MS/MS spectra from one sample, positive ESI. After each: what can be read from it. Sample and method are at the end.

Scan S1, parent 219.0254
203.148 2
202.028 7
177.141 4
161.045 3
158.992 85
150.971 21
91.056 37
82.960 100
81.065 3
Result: Reads as inorganic or metal-containing ion. A better scan would help confirm this. It comes off at 1.8 min.

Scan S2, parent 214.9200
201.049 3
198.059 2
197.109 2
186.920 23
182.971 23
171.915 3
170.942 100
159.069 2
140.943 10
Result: Reads as inorganic or metal-containing ion. A better scan would help confirm this. It comes off at 1.6 min.

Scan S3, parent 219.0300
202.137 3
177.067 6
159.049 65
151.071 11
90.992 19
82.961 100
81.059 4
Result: Reads as inorganic or metal-containing ion. A better scan would help confirm this. It comes off at 1.8 min.

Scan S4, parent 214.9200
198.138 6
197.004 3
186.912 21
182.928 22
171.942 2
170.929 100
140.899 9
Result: Reads as inorganic or metal-containing ion. It comes off at 1.6 min.

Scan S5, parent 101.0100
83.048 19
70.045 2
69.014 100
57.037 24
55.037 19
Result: Reads as inorganic or metal-containing ion. A better scan would help confirm this. It comes off at 1.5 min.

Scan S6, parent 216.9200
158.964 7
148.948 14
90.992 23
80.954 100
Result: Reads as inorganic or metal-containing ion. It comes off at 1.8 min.

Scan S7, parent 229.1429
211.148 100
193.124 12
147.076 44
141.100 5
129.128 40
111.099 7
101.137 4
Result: Tentative composition C12H21O4+. A better scan would help confirm this. Much of the strong signal is not assigned to this ion. It comes off at 1.4 min.

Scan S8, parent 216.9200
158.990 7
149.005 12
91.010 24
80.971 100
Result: Reads as inorganic or metal-containing ion. It comes off at 1.8 min.

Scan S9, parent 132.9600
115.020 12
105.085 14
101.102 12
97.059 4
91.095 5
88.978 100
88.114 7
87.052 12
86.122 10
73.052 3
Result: Reads as inorganic or metal-containing ion. A better scan would help confirm this. It comes off at 1.4 min.

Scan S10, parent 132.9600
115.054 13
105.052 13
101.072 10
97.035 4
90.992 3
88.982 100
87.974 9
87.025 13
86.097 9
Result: Reads as inorganic or metal-containing ion. A better scan would help confirm this. It comes off at 1.4 min.

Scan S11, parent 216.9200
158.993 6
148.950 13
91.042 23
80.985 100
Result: Reads as inorganic or metal-containing ion. It comes off at 1.7 min.

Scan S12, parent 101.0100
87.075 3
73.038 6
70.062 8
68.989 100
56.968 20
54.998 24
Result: Reads as inorganic or metal-containing ion. A better scan would help confirm this. It comes off at 1.6 min.

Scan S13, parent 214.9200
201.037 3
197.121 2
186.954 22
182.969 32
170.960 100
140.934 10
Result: Reads as inorganic or metal-containing ion. A better scan would help confirm this. It comes off at 1.6 min.

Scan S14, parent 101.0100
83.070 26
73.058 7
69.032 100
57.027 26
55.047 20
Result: Reads as inorganic or metal-containing ion. A better scan would help confirm this. It comes off at 1.5 min.

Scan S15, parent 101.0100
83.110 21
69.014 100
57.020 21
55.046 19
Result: Reads as inorganic or metal-containing ion. A better scan would help confirm this. It comes off at 1.5 min.

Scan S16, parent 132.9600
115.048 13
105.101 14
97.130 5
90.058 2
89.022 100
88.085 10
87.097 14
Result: Reads as inorganic or metal-containing ion. A better scan would help confirm this. It comes off at 1.4 min.

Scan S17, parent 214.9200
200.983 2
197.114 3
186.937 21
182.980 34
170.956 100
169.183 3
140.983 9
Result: Reads as inorganic or metal-containing ion. A better scan would help confirm this. It comes off at 1.6 min.

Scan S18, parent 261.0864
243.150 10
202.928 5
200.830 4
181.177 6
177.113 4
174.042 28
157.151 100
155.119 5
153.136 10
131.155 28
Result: Composition C8H18N2NaO4S+; not identified further. A better scan would help confirm this. Much of the strong signal is not assigned to this ion. It comes off at 1.8 min.

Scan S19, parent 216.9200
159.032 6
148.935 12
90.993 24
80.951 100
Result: Reads as inorganic or metal-containing ion. A better scan would help confirm this. It comes off at 1.8 min.

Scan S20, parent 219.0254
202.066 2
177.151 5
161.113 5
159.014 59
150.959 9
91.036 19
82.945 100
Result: Reads as inorganic or metal-containing ion. A better scan would help confirm this. It comes off at 1.8 min.

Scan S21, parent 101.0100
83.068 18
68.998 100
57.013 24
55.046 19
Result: Reads as inorganic or metal-containing ion. A better scan would help confirm this. It comes off at 1.5 min.

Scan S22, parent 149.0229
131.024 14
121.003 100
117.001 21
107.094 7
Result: Tentative composition C8H5O3+. A better scan would help confirm this. Much of the strong signal is not assigned to this ion. It comes off at 1.4 min.

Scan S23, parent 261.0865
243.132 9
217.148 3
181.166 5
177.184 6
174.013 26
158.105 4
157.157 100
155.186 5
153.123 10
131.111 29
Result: Composition C8H18N2NaO4S+; not identified further. A better scan would help confirm this. Much of the strong signal is not assigned to this ion. It comes off at 1.8 min.

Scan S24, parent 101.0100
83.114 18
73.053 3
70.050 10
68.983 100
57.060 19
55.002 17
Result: Reads as inorganic or metal-containing ion. A better scan would help confirm this. It comes off at 1.6 min.

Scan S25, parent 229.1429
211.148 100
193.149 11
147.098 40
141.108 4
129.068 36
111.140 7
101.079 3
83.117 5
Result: Tentative composition C12H21O4+. A better scan would help confirm this. Much of the strong signal is not assigned to this ion. It comes off at 1.4 min.

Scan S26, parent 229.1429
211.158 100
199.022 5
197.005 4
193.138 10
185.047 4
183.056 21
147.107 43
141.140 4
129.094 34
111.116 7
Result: Tentative composition C12H21O4+. A better scan would help confirm this. Much of the strong signal is not assigned to this ion. It comes off at 1.5 min.

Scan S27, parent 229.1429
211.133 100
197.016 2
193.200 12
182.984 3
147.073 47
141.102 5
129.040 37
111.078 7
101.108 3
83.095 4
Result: Mass differences fit H2O to 211.133. Tentative composition C12H21O4+. A better scan would help confirm this. It comes off at 1.4 min.

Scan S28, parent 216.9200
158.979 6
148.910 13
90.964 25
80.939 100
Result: Reads as inorganic or metal-containing ion. It comes off at 1.7 min.

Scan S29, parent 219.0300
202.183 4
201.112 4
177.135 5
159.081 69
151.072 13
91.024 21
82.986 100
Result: Reads as inorganic or metal-containing ion. A better scan would help confirm this. It comes off at 1.8 min.

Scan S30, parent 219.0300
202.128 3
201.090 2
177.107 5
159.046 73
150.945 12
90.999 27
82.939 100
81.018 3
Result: Reads as inorganic or metal-containing ion. A better scan would help confirm this. It comes off at 1.8 min.

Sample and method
Species: Homo sapiens
Mass spectrometer: LTQ Orbitrap Velos (Thermo Scientific)
Sample metadata: material: maternal plasma
Title: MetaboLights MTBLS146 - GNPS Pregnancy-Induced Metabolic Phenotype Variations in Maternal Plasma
